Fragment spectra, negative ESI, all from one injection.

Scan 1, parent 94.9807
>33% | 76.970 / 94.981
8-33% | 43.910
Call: Ion CH3O3S-, likely [M-H]- of CH4O3S; structure open. A better scan would help confirm this. (p = 0.78). Eluted at 15.7 min. CE 77.
Assigned peaks: 76.970 = CHO2S- (loss of H2O); 94.981 = CH3O3S- precursor
Structure candidates for CH4O3S [M-H]-, most likely first: Methanesulfonic acid, CS(=O)(=O)O 29%; C=S(=O)(O)O 4%; hydroxymethanesulfinic acid, O=S(O)CO 3%; none of these 64%

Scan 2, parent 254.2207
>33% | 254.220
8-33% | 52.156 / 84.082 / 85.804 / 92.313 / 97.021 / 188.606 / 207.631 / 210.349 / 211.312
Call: Ion formula probably C16H29O2-. The selected precursor is its M+1 isotope peak. Eluted at 15.7 min. CE 77.

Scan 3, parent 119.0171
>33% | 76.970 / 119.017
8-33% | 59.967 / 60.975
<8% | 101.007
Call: Ion formula probably C4H7O2S-. Class: Sulfonyls. (p = 0.51). Eluted at 15.6 min. CE 77.
Assigned peaks: 60.975 = CHOS- (loss of C3H6O); 76.970 = CHO2S- (loss of C3H6); 101.007 = C4H5OS- (loss of H2O); 119.017 = C4H7O2S- precursor

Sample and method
Species: Escherichia coli
MS platform: Thermo Orbitrap Exploris 240
Run details: time: 2 h; dose: 4x MIC; strain: clinical isolate; material: bacterial cell pellet
Data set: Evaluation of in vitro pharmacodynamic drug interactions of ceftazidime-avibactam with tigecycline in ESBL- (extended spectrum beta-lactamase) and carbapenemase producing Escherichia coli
